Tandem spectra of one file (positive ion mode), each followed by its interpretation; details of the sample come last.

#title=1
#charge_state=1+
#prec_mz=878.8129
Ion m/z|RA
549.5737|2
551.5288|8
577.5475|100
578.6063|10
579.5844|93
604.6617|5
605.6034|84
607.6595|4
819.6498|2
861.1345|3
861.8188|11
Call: Ion formula probably C55H108NO6+. RT = 72.3 min

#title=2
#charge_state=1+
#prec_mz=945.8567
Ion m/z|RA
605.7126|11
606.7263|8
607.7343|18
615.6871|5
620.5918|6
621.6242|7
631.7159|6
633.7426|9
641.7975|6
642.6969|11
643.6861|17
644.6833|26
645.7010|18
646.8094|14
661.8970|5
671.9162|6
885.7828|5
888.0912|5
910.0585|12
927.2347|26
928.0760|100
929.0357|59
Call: Ion formula probably C59H113N2O6+. This ion alone may not settle the call. RT = 71.9 min

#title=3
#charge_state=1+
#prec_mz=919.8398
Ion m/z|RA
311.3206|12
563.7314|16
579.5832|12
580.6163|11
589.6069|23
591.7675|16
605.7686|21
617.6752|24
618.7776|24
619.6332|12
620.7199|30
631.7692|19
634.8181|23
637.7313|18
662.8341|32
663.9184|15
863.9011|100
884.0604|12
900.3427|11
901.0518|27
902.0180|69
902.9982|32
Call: Ion formula probably C57H111N2O6+. This ion alone may not settle the call. RT = 71.9 min

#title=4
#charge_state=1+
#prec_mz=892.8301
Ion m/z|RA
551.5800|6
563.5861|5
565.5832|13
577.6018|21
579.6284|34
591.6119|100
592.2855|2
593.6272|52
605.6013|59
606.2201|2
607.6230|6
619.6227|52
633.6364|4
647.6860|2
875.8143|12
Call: Composition C56H110NO6+; not identified further. A better scan would help confirm this. RT = 72.2 min

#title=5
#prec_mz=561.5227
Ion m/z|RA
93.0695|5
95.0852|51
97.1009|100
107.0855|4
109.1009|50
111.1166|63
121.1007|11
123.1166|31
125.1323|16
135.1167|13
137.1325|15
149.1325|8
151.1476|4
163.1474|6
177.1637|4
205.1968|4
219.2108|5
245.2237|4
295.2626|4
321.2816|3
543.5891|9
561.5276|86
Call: Formula candidates: C37H69O3+ (score 0.86, explains 91%). Under C37H69O3+: fragment formulas: 295.2626 C19H35O2+, 219.2108 C16H27+, 163.1474 C12H19+, 149.1325 C11H17+, 137.1325 C10H17+, 135.1167 C10H15+, 125.1323 C9H17+, 123.1166 C9H15+, 121.1007 C9H13+, 111.1166 C8H15+, 109.1009 C8H13+, 107.0855 C8H11+, 97.1009 C7H13+, 95.0852 C7H11+, 93.0695 C7H9+. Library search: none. RT = 71.8 min

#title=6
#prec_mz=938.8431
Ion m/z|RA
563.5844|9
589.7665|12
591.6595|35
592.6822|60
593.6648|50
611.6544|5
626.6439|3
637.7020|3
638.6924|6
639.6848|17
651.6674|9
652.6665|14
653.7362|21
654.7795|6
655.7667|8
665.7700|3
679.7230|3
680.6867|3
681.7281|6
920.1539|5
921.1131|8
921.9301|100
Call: Ion formula probably C61H110NO5+. The selected precursor is its M+2 isotope peak. RT = 72.1 min

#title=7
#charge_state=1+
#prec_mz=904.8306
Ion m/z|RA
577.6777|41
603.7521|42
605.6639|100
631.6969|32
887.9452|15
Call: Ion formula probably C57H110NO6+. A better scan would help confirm this. RT = 71.8 min

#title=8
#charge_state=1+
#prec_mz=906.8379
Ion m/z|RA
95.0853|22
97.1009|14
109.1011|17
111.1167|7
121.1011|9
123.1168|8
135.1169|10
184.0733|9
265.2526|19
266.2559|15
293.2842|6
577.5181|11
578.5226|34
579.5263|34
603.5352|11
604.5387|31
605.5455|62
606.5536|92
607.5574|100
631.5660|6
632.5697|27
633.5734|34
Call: Ion formula probably C57H110NO6+. The selected precursor is its M+2 isotope peak. RT = 71.8 min

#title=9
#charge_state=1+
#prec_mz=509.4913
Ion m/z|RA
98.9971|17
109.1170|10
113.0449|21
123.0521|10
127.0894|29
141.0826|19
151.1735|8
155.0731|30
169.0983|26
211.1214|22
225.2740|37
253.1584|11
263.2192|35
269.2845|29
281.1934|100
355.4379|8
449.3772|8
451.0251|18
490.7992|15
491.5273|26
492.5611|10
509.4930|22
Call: Ion formula probably C33H65O3+. A better scan would help confirm this. Some main peaks are unassigned, so the spectrum may be mixed. RT = 71.7 min

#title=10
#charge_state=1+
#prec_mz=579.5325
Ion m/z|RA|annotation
95.0853|56|C7H11+
96.0886|3|
97.1009|22|C7H13+
109.1011|40|C8H13+
110.1044|3|
111.1167|12|C8H15+
123.1168|25|C9H15+
125.1325|3|C9H17+
137.1325|11|C10H17+
151.1481|5|C11H19+
165.1638|3|C12H21+
221.2265|2|C16H29+
239.2370|16|C16H31O+
240.2406|2|
249.2577|2|C18H33+
267.2686|8|C18H35O+
268.3000|3|
296.3313|5|
324.3626|5|
352.3943|3|
562.6287|6|
579.5342|100|C37H71O4+ (precursor)
Call: Ion formula probably C37H71O4+. RT = 71.9 min

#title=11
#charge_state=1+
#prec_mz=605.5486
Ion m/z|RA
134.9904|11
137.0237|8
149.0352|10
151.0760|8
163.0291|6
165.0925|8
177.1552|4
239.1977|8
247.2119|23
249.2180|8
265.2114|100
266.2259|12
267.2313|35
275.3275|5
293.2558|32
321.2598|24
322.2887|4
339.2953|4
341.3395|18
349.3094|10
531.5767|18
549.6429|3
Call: Ion formula probably C39H73O4+. RT = 71.9 min

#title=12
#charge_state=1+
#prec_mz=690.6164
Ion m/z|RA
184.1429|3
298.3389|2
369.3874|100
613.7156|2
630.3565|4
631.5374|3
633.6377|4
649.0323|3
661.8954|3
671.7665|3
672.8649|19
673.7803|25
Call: Ion formula probably C47H80NO2+. A better scan would help confirm this. Some main peaks are unassigned, so the spectrum may be mixed. RT = 72.1 min

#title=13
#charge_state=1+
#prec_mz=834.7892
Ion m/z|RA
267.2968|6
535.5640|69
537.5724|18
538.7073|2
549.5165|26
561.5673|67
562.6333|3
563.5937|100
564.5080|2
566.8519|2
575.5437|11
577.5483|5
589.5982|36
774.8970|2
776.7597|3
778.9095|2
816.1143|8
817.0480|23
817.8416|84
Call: Ion formula probably C53H104NO5+. A better scan would help confirm this. RT = 71.7 min

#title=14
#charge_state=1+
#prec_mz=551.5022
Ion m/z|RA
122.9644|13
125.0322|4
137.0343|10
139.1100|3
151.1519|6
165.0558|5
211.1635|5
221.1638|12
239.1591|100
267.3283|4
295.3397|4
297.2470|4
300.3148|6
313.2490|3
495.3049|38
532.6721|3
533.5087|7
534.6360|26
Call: Composition C35H67O4+; not identified further. A better scan would help confirm this. RT = 72.0 min

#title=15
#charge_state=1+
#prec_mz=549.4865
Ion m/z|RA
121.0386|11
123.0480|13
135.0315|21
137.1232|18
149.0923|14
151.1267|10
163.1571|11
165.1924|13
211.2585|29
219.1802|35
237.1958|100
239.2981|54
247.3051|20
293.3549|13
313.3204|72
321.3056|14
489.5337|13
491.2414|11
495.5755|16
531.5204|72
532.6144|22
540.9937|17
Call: Composition C35H65O4+; not identified further. A better scan would help confirm this. Some main peaks are unassigned, so the spectrum may be mixed. RT = 71.8 min

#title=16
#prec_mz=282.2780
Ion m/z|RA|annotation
95.0853|4|C7H11+
97.1009|6|C7H13+
100.0756|3|C5H10NO+
109.1010|4|C8H13+
111.1168|5|C8H15+
114.0912|5|C6H12NO+
121.1011|4|C9H13+
123.1169|2|C9H15+
128.1070|5|C7H14NO+
135.1169|6|C10H15+
139.1118|3|C9H15O+
142.1227|4|C8H16NO+
149.1325|6|C11H17+
156.1383|3|C9H18NO+
163.1481|3|
170.1539|3|C10H20NO+
177.1640|2|
184.1695|2|C11H22NO+
212.2011|2|C13H26NO+
247.2422|24|C18H31+
265.2526|25|C18H33O+
282.2792|100|C18H36NO+ (precursor)
Call: A weak lead: FA 18:1 amide, C18H35NO, [M+H]+. (p = 0.57). RT = 72.0 min

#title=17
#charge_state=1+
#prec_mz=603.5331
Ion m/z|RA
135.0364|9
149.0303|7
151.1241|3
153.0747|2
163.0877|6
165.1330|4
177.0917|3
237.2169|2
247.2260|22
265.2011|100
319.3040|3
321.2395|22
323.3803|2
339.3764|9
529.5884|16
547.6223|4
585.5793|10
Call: Ion formula probably C39H71O4+. Some main peaks are unassigned, so the spectrum may be mixed. RT = 72.2 min

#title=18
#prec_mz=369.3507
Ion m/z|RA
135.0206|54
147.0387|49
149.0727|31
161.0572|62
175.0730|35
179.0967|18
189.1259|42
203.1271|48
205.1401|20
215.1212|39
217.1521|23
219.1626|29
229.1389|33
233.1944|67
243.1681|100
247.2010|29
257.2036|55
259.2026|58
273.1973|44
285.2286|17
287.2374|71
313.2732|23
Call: Composition C27H45+; not identified further. A better scan would help confirm this. Some main peaks are unassigned, so the spectrum may be mixed. RT = 72.1 min

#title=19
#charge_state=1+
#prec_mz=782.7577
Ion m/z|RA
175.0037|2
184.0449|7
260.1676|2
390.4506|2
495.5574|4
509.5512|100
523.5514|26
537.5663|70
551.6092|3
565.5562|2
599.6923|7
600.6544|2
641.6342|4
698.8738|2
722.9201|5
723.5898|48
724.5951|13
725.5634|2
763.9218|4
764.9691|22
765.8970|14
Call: Ion formula probably C49H100NO5+. RT = 71.7 min

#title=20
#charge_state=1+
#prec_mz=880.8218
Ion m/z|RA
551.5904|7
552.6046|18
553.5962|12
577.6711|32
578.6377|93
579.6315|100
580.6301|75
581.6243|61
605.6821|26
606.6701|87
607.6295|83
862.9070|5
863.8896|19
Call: Ion formula probably C55H108NO6+. The selected precursor is its M+2 isotope peak. RT = 71.8 min

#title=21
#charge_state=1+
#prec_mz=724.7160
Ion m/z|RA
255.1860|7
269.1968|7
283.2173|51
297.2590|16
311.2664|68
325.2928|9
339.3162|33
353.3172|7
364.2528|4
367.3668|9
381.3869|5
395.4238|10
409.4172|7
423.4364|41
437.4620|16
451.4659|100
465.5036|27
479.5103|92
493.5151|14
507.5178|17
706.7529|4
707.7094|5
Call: Ion formula probably C46H94NO4+. Some main peaks are unassigned, so the spectrum may be mixed. RT = 71.8 min

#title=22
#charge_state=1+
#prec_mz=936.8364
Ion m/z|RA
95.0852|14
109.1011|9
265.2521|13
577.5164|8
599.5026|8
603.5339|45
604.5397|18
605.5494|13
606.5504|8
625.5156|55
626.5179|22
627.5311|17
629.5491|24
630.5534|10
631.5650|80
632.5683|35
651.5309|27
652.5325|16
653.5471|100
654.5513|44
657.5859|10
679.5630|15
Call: Ion formula probably C61H110NO5+. RT = 72.0 min

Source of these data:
Sample origin: Homo sapiens
Acquired on: LTQ Orbitrap Velos
Sample: treatment: MERS-CoV delta4b mutant infection; material: Calu-3 2B4 cells; time: 18 hours; method: lipidomics, positive mode
Title: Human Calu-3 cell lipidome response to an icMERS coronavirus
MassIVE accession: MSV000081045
